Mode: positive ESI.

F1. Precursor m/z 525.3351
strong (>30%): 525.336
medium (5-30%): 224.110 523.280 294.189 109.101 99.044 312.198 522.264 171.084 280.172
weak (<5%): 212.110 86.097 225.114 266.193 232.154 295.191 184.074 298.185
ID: By mass alone: 109.101 C8H13+, 86.097 C5H12N+. No formula scored well. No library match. RT 9.8 min.

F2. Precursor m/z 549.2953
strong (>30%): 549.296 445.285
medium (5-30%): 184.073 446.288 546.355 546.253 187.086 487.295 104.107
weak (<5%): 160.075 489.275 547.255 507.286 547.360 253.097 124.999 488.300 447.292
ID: Mass differences fit C2H4O2 to 489.275. By mass alone: 104.107 C5H14NO+. Possible markers: 104.107 (choline). No formula scored well. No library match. RT 9.9 min.

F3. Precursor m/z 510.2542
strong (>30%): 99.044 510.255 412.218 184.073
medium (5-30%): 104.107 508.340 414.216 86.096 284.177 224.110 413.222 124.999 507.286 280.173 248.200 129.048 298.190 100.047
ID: By mass alone: 104.107 C5H14NO+, 86.096 C5H12N+. Possible markers: 104.107 (choline). No formula scored well. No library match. RT 9.5 min.

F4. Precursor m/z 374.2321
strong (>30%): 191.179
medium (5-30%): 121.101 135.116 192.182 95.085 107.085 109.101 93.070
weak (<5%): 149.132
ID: Ion formula probably C22H32NO4+. Confidence 0.81. RT 9.8 min.
Peak formulas, by exact mass: 93.070 = C7H9+; 95.085 = C7H11+; 107.085 = C8H11+; 109.101 = C8H13+; 121.101 = C9H13+; 135.116 = C10H15+; 149.132 = C11H17+; 191.179 = C14H23+

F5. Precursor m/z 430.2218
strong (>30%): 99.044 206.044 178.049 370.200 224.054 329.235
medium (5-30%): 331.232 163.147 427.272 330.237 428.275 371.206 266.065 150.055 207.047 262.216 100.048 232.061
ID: Likely formula C24H31NO6 ([M+H]+, ion C24H32NO6+). Confidence 0.85. RT 9.0 min.
Peak formulas, by exact mass: 99.044 = C5H7O2+; 150.055 = C8H8NO2+; 163.147 = C12H19+; 178.049 = C9H8NO3+; 206.044 = C10H8NO4+; 224.054 = C10H10NO5+; 232.061 = C12H10NO4+; 262.216 = C17H28NO+; 266.065 = C12H12NO6+; 370.200 = C22H28NO4+

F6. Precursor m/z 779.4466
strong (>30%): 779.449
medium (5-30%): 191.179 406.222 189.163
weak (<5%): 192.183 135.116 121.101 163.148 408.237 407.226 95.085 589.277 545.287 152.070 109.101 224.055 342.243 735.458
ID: By mass alone: 163.148 C12H19+, 135.116 C10H15+, 121.101 C9H13+, 109.101 C8H13+, 95.085 C7H11+. No formula scored well. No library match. RT 9.5 min.

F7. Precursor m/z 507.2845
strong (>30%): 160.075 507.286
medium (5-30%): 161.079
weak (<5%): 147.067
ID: Ion formula probably C30H39N2O5+. Confidence 0.51. RT 9.8 min.
Peak formulas, by exact mass: 160.075 = C10H10NO+; 507.286 = C30H39N2O5+ (precursor)

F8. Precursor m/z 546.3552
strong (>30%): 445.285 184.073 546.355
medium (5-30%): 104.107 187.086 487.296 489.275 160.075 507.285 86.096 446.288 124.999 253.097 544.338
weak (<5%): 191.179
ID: Probably LPC 20:3 or its isomer PC O-20:3, C28H52NO7P, as [M+H]+. Confidence 0.72. RT 9.9 min.
Peak formulas, by exact mass: 86.096 = C5H12N+; 104.107 = C5H14NO+; 124.999 = C2H6O4P+; 160.075 = C10H10NO+; 184.073 = C5H15NO4P+; 191.179 = C14H23+; 253.097 = C13H18O3P+; 445.285 = C27H42O3P+; 546.355 = C28H53NO7P+ (precursor)

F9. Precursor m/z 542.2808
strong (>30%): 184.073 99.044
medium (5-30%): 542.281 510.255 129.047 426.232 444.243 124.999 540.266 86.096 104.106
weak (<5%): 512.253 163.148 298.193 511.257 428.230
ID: Mass differences fit CH4O to 510.255. By mass alone: 104.106 C5H14NO+, 86.096 C5H12N+. No formula scored well. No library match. RT 9.0 min.

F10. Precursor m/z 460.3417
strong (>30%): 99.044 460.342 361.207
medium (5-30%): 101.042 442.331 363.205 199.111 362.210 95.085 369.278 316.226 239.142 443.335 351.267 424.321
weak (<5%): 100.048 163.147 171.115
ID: Ion formula probably C28H46NO4+. Confidence 0.63. RT 8.9 min.
Peak formulas, by exact mass: 95.085 = C7H11+; 99.044 = C5H7O2+; 163.147 = C12H19+; 171.115 = C13H15+; 199.111 = C14H15O+; 239.142 = C17H19O+; 316.226 = C20H30NO2+; 351.267 = C25H35O+; 369.278 = C25H37O2+; 424.321 = C28H42NO2+; 442.331 = C28H44NO3+; 460.342 = C28H46NO4+ (precursor)

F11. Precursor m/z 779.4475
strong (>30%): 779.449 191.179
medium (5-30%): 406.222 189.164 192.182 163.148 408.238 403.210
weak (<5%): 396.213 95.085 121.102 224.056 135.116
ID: By mass alone: 163.148 C12H19+, 121.102 C9H13+. No formula scored well. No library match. RT 10.0 min.

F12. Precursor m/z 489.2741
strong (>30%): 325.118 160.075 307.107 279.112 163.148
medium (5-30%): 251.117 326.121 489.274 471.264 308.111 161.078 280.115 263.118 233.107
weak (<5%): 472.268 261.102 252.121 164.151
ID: Ion formula probably C30H37N2O4+. Confidence 0.78. RT 8.8 min.
Peak formulas, by exact mass: 160.075 = C10H10NO+; 163.148 = C12H19+; 233.107 = C16H13N2+; 251.117 = C16H15N2O+; 261.102 = C17H13N2O+; 263.118 = C17H15N2O+; 279.112 = C17H15N2O2+; 307.107 = C18H15N2O3+; 325.118 = C18H17N2O4+; 471.264 = C30H35N2O3+; 489.274 = C30H37N2O4+ (precursor)

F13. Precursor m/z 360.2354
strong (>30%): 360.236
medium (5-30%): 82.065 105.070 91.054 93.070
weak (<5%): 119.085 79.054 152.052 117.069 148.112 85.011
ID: Tentatively Curacin D, C=CCC(CCC=CC=CCCC=CC1CSC(C2CC2C)=N1)OC or a related isomer (C22H33NOS, [M+H]+). Confidence 0.52. RT 9.7 min.
Structure candidates for C22H33NOS [M+H]+, most likely first: Curacin D, C=CCC(CCC=CC=CCCC=CC1CSC(C2CC2C)=N1)OC: 40%; C=CCC(O)CCC(C)=CC=CCCC=CC1CSC(C2CC2C)=N1: 7%; C=CCC(CCC(C)=CC=CCCC=CC1CSC(C2CC2)=N1)OC: 7%; CC12CCC(O)CC1CCC1C2CCC2(C)C(c3cscn3)CCC12: 3%; something else: 43%
Peak formulas, by exact mass: 79.054 = C6H7+; 82.065 = C5H8N+; 85.011 = C4H5S+; 91.054 = C7H7+; 93.070 = C7H9+; 105.070 = C8H9+; 117.069 = C9H9+; 119.085 = C9H11+; 148.112 = C10H14N+; 152.052 = C8H10NS+; 360.236 = C22H34NOS+ (precursor)

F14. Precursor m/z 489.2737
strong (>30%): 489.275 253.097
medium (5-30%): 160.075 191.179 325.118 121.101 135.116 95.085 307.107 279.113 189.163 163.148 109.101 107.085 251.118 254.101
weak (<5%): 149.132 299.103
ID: Ion formula probably C30H37N2O4+. Confidence 0.67. RT 9.6 min.
Peak formulas, by exact mass: 95.085 = C7H11+; 107.085 = C8H11+; 109.101 = C8H13+; 121.101 = C9H13+; 135.116 = C10H15+; 149.132 = C11H17+; 160.075 = C10H10NO+; 163.148 = C12H19+; 189.163 = C14H21+; 191.179 = C14H23+; 251.118 = C16H15N2O+; 253.097 = C15H13N2O2+; 279.113 = C17H15N2O2+; 299.103 = C16H15N2O4+; 307.107 = C18H15N2O3+; 325.118 = C18H17N2O4+; 489.275 = C30H37N2O4+ (precursor)

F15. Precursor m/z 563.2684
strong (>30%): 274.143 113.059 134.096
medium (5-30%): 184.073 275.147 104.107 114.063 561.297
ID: By mass alone: 134.096 C9H12N+, 104.107 C5H14NO+. No formula scored well. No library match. RT 9.3 min.

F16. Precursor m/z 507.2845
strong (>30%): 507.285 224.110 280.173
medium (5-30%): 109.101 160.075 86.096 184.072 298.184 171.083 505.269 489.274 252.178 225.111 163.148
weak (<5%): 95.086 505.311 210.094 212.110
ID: Mass differences fit H2O to 489.274. By mass alone: 163.148 C12H19+, 95.086 C7H11+, 86.096 C5H12N+. Formula candidates: C22H43N4O7S+ (score 0.13, explains 96%). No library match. RT 9.1 min.

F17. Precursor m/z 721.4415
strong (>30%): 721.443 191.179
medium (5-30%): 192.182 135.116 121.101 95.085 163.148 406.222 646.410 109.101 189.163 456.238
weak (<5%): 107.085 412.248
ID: By mass alone: 163.148 C12H19+, 135.116 C10H15+, 121.101 C9H13+, 109.101 C8H13+, 95.085 C7H11+. Formula candidates: C42H61N2O8+ (score 0.41, explains 93%). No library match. RT 9.8 min.

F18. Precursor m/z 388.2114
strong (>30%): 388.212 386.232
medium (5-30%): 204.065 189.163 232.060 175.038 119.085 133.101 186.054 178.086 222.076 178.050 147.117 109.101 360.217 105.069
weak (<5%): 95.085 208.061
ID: Mass differences fit CO to 360.217. By mass alone: 147.117 C11H15+, 133.101 C10H13+, 119.085 C9H11+, 109.101 C8H13+, 105.069 C8H9+, 95.085 C7H11+. No formula scored well. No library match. RT 9.7 min.

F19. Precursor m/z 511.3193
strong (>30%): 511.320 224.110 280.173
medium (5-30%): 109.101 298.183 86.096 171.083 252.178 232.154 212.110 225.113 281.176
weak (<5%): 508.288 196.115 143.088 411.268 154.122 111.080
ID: Formula candidates: C27H47N2O5S+ (score 0.58, explains 96%). If C27H47N2O5S+: fragments: 411.268 C22H39N2O3S+, 298.183 C16H28NO2S+, 280.173 C16H26NOS+, 252.178 C15H26NS+, 232.154 C11H22NO4+, 224.110 C12H18NOS+, 212.110 C11H18NOS+, 196.115 C11H18NS+, 171.083 C9H15OS+, 154.122 C9H16NO+, 143.088 C8H15S+, 111.080 C7H11O+, 109.101 C8H13+, 86.096 C5H12N+. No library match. RT 9.1 min.

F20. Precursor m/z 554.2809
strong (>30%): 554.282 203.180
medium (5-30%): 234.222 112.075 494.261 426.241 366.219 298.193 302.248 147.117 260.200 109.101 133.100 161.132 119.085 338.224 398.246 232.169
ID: Mass differences fit C2H4O2 to 494.261. By mass alone: 161.132 C12H17+, 147.117 C11H15+, 119.085 C9H11+, 109.101 C8H13+. No formula scored well. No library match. RT 9.6 min.

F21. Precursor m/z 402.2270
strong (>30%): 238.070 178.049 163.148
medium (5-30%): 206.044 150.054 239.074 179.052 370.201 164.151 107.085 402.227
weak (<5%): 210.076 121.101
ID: Likely formula C23H31NO5 ([M+H]+, ion C23H32NO5+). Confidence 0.88. RT 9.1 min.
Peak formulas, by exact mass: 107.085 = C8H11+; 121.101 = C9H13+; 150.054 = C8H8NO2+; 163.148 = C12H19+; 178.049 = C9H8NO3+; 206.044 = C10H8NO4+; 210.076 = C10H12NO4+; 238.070 = C11H12NO5+; 370.201 = C22H28NO4+; 402.227 = C23H32NO5+ (precursor)

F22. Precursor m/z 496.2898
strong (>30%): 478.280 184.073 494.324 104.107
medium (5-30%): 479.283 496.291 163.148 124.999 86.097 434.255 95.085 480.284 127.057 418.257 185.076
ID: Mass differences fit H2O to 478.280. By mass alone: 163.148 C12H19+, 104.107 C5H14NO+, 86.097 C5H12N+. Possible markers: 104.107 (choline). No formula scored well. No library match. RT 8.9 min.

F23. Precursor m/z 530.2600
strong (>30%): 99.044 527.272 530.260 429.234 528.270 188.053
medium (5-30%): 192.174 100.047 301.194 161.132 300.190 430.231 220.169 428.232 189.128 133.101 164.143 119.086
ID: By mass alone: 164.143 C11H18N+, 161.132 C12H17+, 133.101 C10H13+, 119.086 C9H11+. No formula scored well. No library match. RT 10.2 min.

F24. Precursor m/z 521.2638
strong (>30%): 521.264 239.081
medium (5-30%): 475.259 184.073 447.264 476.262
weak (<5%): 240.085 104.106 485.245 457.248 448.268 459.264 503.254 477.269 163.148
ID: Ion formula probably C30H37N2O6+. Confidence 0.52. RT 9.4 min.
Structure candidates for C30H36N2O6 [M+H]+, most likely first: CC(C)C1=CC23CCC4C(C)(C(=O)O)CCCC4(C)C2CC1C1C(=O)N(c2cccc([N+](=O)[O-])c2)C(=O)C13: 32%; CC(C)C1=CC23CCC4C(C)(C(=O)O)CCCC4(C)C2CC1C1C(=O)N(c2ccccc2[N+](=O)[O-])C(=O)C13: 4%; something else: 64%
Peak formulas, by exact mass: 104.106 = C5H14NO+; 163.148 = C12H19+; 239.081 = C14H11N2O2+; 447.264 = C28H35N2O3+; 457.248 = C29H33N2O3+; 459.264 = C29H35N2O3+; 475.259 = C29H35N2O4+; 485.245 = C30H33N2O4+; 503.254 = C30H35N2O5+; 521.264 = C30H37N2O6+ (precursor)

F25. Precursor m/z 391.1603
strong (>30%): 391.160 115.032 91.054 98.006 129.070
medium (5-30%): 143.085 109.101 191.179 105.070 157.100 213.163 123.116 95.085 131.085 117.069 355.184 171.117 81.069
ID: Likely formula C21H27ClN2OS ([M+H]+, ion C21H28ClN2OS+). Confidence 0.73. RT 10.1 min.
Peak formulas, by exact mass: 81.069 = C6H9+; 91.054 = C7H7+; 95.085 = C7H11+; 98.006 = C4H4NS+; 105.070 = C8H9+; 109.101 = C8H13+; 115.032 = C4H7N2S+; 117.069 = C9H9+; 123.116 = C9H15+; 129.070 = C10H9+; 131.085 = C10H11+; 143.085 = C11H11+; 157.100 = C12H13+; 171.117 = C13H15+; 191.179 = C14H23+; 213.163 = C16H21+; 355.184 = C21H27N2OS+; 391.160 = C21H28ClN2OS+ (precursor)

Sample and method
Species: Dendrilla (sponge)
Study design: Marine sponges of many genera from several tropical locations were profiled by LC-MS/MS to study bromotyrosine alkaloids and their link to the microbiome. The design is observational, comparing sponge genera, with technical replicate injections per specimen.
Material: frozen sponge tissue
Extract: dichloromethane-methanol (1:1)
Setting: Solomon Islands
Method: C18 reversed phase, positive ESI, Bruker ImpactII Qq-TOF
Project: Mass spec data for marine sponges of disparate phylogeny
Tags: Marine sponge, Natural products
